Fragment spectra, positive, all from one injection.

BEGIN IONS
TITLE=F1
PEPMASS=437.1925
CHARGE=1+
57.070 11 C4H9+
81.070 11 C6H9+
93.070 11 C7H9+
95.086 13 C7H11+
107.086 13 C8H11+
109.101 18 C8H13+
125.096 11 C8H13O+
201.148 13 C11H21O3+
401.255 14
437.193 100 precursor
END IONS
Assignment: Ion C21H34KO7+, likely [M+K]+ of C21H34O7; structure open. A better scan would help confirm this. tR 233 s.

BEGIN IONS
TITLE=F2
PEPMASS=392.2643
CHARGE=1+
57.070 36 C4H9+
83.086 34 C6H11+
111.080 22 C7H11O+
127.112 21 C8H15O+
149.023 46 C8H5O3+
175.096 36 C8H15O4+
201.148 100 C11H21O3+
213.112 47 C11H17O4+
231.123 52 C11H19O5+
357.227 44 C19H33O6+ (loss of H2O + NH3)
END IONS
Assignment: Best ion formula, uncertain: C19H38NO7+. tR 233 s.

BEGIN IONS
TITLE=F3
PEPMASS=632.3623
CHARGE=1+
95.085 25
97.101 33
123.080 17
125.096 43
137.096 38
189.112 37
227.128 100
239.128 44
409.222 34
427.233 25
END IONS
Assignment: Ranked ion formulas (unconfirmed): C31H54NO12+ (100% of fragment height). If C31H54NO12+: fragment formulas: 427.233 C22H35O8+, 409.222 C22H33O7+, 239.128 C13H19O4+, 227.128 C12H19O4+, 189.112 C9H17O4+, 137.096 C9H13O+, 125.096 C8H13O+, 123.080 C8H11O+, 97.101 C7H13+, 95.085 C7H11+. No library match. tR 234 s.

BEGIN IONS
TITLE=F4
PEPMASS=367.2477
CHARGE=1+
71.086 27 C5H11+
99.080 21 C6H11O+
139.112 100 C9H15O+
149.060 92 C9H9O2+
151.112 31 C10H15O+
177.127 21 C12H17O+
180.989 35
275.200 40 C18H27O2+ (loss of C3H8O3)
293.210 67 C18H29O3+ (loss of C3H6O2)
367.247 34 precursor
END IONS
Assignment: Ion formula C21H35O5+; adduct and structure open. A better scan would help confirm this. tR 234 s.

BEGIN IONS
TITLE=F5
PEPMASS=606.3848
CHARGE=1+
97.101 62 C7H13+
125.096 100 C8H13O+
139.112 54 C9H15O+
189.112 86 C9H17O4+
203.128 55 C10H19O4+
227.128 94 C12H19O4+
241.143 50 C13H21O4+
383.243 38 C21H35O6+
387.238 40 C20H35O7+
401.254 48 C21H37O7+
END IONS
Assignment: Best ion formula, uncertain: C30H56NO11+. tR 235 s.

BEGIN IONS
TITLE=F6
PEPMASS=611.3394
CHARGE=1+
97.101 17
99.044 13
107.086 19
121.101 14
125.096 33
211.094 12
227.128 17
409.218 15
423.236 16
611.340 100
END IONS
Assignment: By mass alone: 125.096 C8H13O+, 121.101 C9H13+, 107.086 C8H11+, 99.044 C5H7O2+, 97.101 C7H13+. No confident formula. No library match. tR 235 s.

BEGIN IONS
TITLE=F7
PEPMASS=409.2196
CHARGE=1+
99.044 5 C5H7O2+
107.086 5 C8H11+
127.112 4 C8H15O+
163.112 4 C11H15O+
181.122 5 C11H17O2+
201.148 5 C11H21O3+
205.122 5 C13H17O2+
209.078 27 C9H14NaO4+
227.128 5 C12H19O4+
409.218 100 precursor
END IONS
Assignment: Best ion formula, uncertain: C20H34NaO7+. Another ion of the same compound would help confirm this. tR 236 s.

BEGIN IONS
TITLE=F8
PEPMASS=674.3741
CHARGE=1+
83.086 12 C6H11+
97.101 36 C7H13+
107.085 15 C8H11+
125.096 53 C8H13O+
133.101 12 C10H13+
189.112 40 C9H17O4+
227.128 100 C12H19O4+
397.222 23 C21H33O7+
415.232 21 C21H35O8+
469.243 29 C24H37O9+
END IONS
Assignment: Best ion formula, uncertain: C33H56NO13+. Another ion of the same compound would help confirm this. tR 236 s.

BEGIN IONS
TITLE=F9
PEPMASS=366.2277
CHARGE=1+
71.086 5 C5H11+
83.049 8 C5H7O+
93.070 6 C7H9+
105.034 11 C7H5O+
139.112 100 C9H15O+
149.060 76 C9H9O2+
193.122 19 C12H17O2+
211.096 11 C11H15O4+
293.210 5 C18H29O3+ (loss of C2H3NO2)
366.228 5 precursor
END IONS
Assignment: Best ion formula, uncertain: C20H32NO5+. tR 237 s.

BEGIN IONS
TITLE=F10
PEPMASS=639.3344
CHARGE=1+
97.101 19 C7H13+
121.101 12 C9H13+
125.096 26 C8H13O+
139.112 12 C9H15O+
211.094 51 C9H16NaO4+
225.110 23 C10H18NaO4+
227.128 23 C12H19O4+
437.214 19 C21H34NaO8+
451.230 36
639.335 100 precursor
END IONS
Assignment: Best ion formula, uncertain: C31H52NaO12+. tR 238 s.

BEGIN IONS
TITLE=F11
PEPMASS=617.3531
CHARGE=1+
97.101 56 C7H13+
121.101 26 C9H13+
125.096 76 C8H13O+
139.112 34 C9H15O+
189.112 67 C9H17O4+
203.127 32 C10H19O4+
227.128 100 C12H19O4+
241.143 53 C13H21O4+
411.238 39 C22H35O7+
429.248 36 C22H37O8+
END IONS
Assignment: Best ion formula, uncertain: C31H53O12+. tR 238 s.

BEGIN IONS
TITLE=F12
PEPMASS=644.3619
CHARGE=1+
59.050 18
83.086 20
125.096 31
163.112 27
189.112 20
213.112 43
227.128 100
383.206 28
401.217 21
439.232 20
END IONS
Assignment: By mass alone: 163.112 C11H15O+, 125.096 C8H13O+, 83.086 C6H11+, 59.050 C3H7O+. Ranked ion formulas (unconfirmed): C32H54NO12+ (100% of fragment height). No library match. tR 238 s.

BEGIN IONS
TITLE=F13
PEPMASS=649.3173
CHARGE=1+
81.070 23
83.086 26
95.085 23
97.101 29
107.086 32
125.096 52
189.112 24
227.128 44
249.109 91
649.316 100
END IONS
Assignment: By mass alone: 125.096 C8H13O+, 107.086 C8H11+, 97.101 C7H13+, 95.085 C7H11+, 83.086 C6H11+, 81.070 C6H9+. Ranked ion formulas (unconfirmed): C32H50NaO12+ (100% of fragment height). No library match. tR 239 s.

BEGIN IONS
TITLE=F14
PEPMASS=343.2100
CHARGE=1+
55.055 39 C4H7+
57.070 100 C4H9+
67.055 30 C5H7+
79.054 37 C6H7+
97.101 65 C7H13+
107.085 38 C8H11+
109.101 52 C8H13+
125.096 58 C8H13O+
127.112 56 C8H15O+
227.128 34 C12H19O4+
END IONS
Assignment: Ion C18H31O6+, likely [M+H]+ of C18H30O6; structure open. tR 240 s.

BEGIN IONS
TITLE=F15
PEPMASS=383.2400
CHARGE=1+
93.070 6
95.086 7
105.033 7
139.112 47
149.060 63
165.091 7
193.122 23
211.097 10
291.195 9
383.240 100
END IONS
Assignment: By mass alone: 139.112 C9H15O+, 95.086 C7H11+, 93.070 C7H9+. Ranked ion formulas (unconfirmed): C19H36NaO6+ (91% of fragment height). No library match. tR 240 s.

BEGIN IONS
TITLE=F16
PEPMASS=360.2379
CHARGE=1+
57.070 40 C4H9+
81.070 27 C6H9+
97.101 25 C7H13+
109.101 37 C8H13+
125.096 65 C8H13O+
127.112 42 C8H15O+
149.060 100 C9H9O2+
173.117 35 C9H17O3+
201.148 34 C11H21O3+
343.248 47
END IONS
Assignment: Ion formula C18H34NO6+; adduct and structure open. A better scan would help confirm this. tR 241 s.

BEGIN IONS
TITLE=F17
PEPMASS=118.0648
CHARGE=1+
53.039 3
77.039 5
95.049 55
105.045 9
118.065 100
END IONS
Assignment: Best ion formula, uncertain: C8H8N+. tR 241 s.

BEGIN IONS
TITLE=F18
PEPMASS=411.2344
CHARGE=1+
57.070 7 C4H9+
93.070 5 C7H9+
99.044 7 C5H7O2+
125.096 5 C8H13O+
127.112 7 C8H15O+
149.060 5 C9H9O2+
201.148 20 C11H21O3+
211.094 32 C9H16NaO4+
267.120 5 C12H20NaO5+
411.235 100 precursor
END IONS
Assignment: Best ion formula, uncertain: C20H36NaO7+. tR 242 s.

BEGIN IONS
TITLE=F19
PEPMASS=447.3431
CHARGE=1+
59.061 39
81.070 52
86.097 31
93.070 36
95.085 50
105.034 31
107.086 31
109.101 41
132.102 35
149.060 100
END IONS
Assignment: By mass alone: 132.102 C6H14NO2+, 109.101 C8H13+, 107.086 C8H11+, 95.085 C7H11+, 93.070 C7H9+, 86.097 C5H12N+, 81.070 C6H9+, 59.061 C2H7N2+. Ranked ion formulas (unconfirmed): C23H47N2O6+ (100% of fragment height). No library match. tR 242 s.

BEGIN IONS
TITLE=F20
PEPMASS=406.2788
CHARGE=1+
57.070 28 C4H9+
97.101 25 C7H13+
125.096 36 C8H13O+
127.112 23 C8H15O+
171.101 10 C9H15O3+
189.112 38 C9H17O4+
201.148 100 C11H21O3+
227.128 50
245.138 55 C12H21O5+
371.243 28 C20H35O6+ (loss of H2O + NH3)
END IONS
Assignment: Best ion formula, uncertain: C20H40NO7+. tR 242 s.

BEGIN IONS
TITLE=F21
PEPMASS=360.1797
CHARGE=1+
60.045 12 C2H6NO+
105.033 14 C7H5O+
106.050 29 C3H8NO3+
149.060 100 C9H9O2+
150.063 19
END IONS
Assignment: Best ion formula, uncertain: C20H26NO5+. tR 243 s.

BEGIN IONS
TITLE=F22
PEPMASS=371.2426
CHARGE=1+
57.070 100 C4H9+
67.054 18 C5H7+
83.086 23 C6H11+
97.101 75 C7H13+
109.101 20 C8H13+
125.096 88 C8H13O+
127.112 50 C8H15O+
189.112 60 C9H17O4+
227.128 22 C12H19O4+
371.243 58 precursor
END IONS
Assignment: Best ion formula, uncertain: C20H35O6+. tR 245 s.

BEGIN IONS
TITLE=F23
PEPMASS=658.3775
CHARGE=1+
89.060 82 C4H9O2+
95.086 35 C7H11+
97.101 35 C7H13+
107.086 51 C8H11+
109.101 30 C8H13+
125.096 53 C8H13O+
133.086 41 C6H13O3+
163.112 31 C11H15O+
189.112 35 C9H17O4+
227.128 100 C12H19O4+
END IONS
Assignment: Best ion formula, uncertain: C33H56NO12+. This spectrum alone may not be enough to confirm it. tR 247 s.

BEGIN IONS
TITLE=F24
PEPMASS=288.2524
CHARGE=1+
69.070 61 C5H9+
81.070 87 C6H9+
83.086 45 C6H11+
95.085 100 C7H11+
97.101 46 C7H13+
109.101 58 C8H13+
203.179 54 C15H23+ (loss of CH11NO3)
211.206 64 C14H27O+ (loss of C2H7NO2)
217.195 61 C16H25+ (loss of H9NO3)
235.205 63 C16H27O+ (loss of 2 H2O + NH3)
END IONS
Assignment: Ion C16H34NO3+, likely [M+NH4]+ of C16H30O3; structure open. tR 247 s.

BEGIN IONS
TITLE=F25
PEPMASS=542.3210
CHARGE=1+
81.070 14 C6H9+
86.096 44 C5H12N+
95.085 17 C7H11+
104.107 23 C5H14NO+
107.085 10 C8H11+
109.101 11 C8H13+
146.982 100 C2H5NaO4P+
337.273 15 C21H37O3+
483.248 50 C23H41NaO7P+ (loss of C3H9N)
542.321 19 precursor
END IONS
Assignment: Ion C26H50NNaO7P+, likely [M+Na]+ of C26H50NO7P; structure open. Likely class: Glycerophospholipids. tR 248 s.

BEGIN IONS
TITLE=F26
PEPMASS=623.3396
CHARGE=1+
89.060 42 C4H9O2+
97.101 18 C7H13+
125.096 27 C8H13O+
133.086 27 C6H13O3+
209.115 45 C10H18NaO3+
211.094 32 C9H16NaO4+
227.128 26 C12H19O4+
435.235 32 C22H36NaO7+
437.216 18
623.339 100 precursor
END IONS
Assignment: Ion C31H52NaO11+, likely [M+Na]+ of C31H52O11; structure open. tR 248 s.

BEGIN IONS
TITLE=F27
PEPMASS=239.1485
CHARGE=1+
59.050 16 C3H7O+
73.029 17 C3H5O2+
81.070 15 C6H9+
89.060 100 C4H9O2+
95.085 18 C7H11+
105.033 50 C7H5O+
109.101 11 C8H13+
133.086 40 C6H13O3+
163.075 29
195.123 10 C8H19O5+ (loss of C2H4O)
END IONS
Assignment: [M+H]+ of C10H22O6; probably pentaethylene glycol, OCCOCCOCCOCCOCCO or a near isomer. Likely class: Organooxygen compounds. tR 249 s.
Ranked candidates for C10H22O6 [M+H]+: 32% pentaethylene glycol, OCCOCCOCCOCCOCCO | 68% none of these

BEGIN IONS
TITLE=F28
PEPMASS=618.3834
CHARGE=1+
81.070 29 C6H9+
83.085 29 C6H11+
95.085 33 C7H11+
97.101 45 C7H13+
107.085 30 C8H11+
125.096 61 C8H13O+
189.112 51 C9H17O4+
213.112 26 C11H17O4+
227.128 100 C12H19O4+
413.253 40 C22H37O7+
END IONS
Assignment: Best ion formula, uncertain: C31H56NO11+. tR 249 s.

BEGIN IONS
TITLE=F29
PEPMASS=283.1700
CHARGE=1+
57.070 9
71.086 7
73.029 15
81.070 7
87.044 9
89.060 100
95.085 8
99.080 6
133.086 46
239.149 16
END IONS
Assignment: By mass alone: 133.086 C6H13O3+, 99.080 C6H11O+, 95.085 C7H11+, 89.060 C4H9O2+, 87.044 C4H7O2+, 81.070 C6H9+, 73.029 C3H5O2+, 71.086 C5H11+, 57.070 C4H9+. No confident formula. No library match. tR 250 s.

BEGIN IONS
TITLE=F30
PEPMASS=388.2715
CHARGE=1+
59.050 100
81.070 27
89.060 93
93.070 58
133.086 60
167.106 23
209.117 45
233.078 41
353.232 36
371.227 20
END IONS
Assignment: By mass alone: 133.086 C6H13O3+, 93.070 C7H9+, 89.060 C4H9O2+, 81.070 C6H9+, 59.050 C3H7O+. No confident formula. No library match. tR 250 s.

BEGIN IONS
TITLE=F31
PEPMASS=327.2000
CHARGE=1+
69.070 13 C5H9+
73.029 15 C3H5O2+
81.070 11 C6H9+
83.086 12 C6H11+
89.060 100 C4H9O2+ from *CCOCCO
95.085 16 C7H11+
97.101 12 C7H13+
109.101 10 C8H13+
133.086 59 C6H13O3+ from *CCOCCOCCO
283.175 11 C12H27O7+ (loss of C2H4O)
END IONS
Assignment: Likely heptaethylene glycol, OCCOCCOCCOCCOCCOCCOCCO (C14H30O8, [M+H]+). tR 250 s.
Ranked candidates for C14H30O8 [M+H]+: 81% heptaethylene glycol, OCCOCCOCCOCCOCCOCCOCCO | 19% none of these

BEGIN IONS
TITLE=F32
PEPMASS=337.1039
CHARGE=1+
55.055 1 C4H7+
67.055 1 C5H7+
81.070 10 C6H9+
93.070 1 C7H9+
95.085 1 C7H11+
98.984 6
109.065 11 C7H9O+
127.075 6 C7H11O2+
225.052 14 C12H10NaO3+
337.104 100 precursor
END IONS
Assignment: Ion C18H18NaO5+, likely [M+Na]+ of C18H18O5; structure open. A better scan would help confirm this. tR 253 s.

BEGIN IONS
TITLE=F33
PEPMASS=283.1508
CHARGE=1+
71.086 4 C5H11+
73.029 13 C3H5O2+
81.070 5 C6H9+
87.044 5 C4H7O2+
89.060 67 C4H9O2+
95.085 6 C7H11+
133.086 31 C6H13O3+
177.112 6 C8H17O4+
239.149 10
283.151 100 precursor
END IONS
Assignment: Best ion formula, uncertain: C13H24NaO5+. Another ion of the same compound would help confirm this. tR 253 s.

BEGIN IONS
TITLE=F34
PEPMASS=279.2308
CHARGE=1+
67.055 42 C5H7+
81.070 57 C6H9+
93.070 83 C7H9+
95.085 59 C7H11+
103.039 100
107.085 67 C8H11+
121.101 51 C9H13+
135.080 38 C9H11O+
149.023 54
149.096 47 C10H13O+
END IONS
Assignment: Ion formula C18H31O2+; adduct and structure open. tR 254 s.

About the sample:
Source given for the study: environmental samples
Acquired on: Q Exactive
Preparation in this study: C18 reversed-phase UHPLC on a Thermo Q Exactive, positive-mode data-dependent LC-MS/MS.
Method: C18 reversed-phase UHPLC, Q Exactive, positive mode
Dataset: EMP 500 Metabolomics
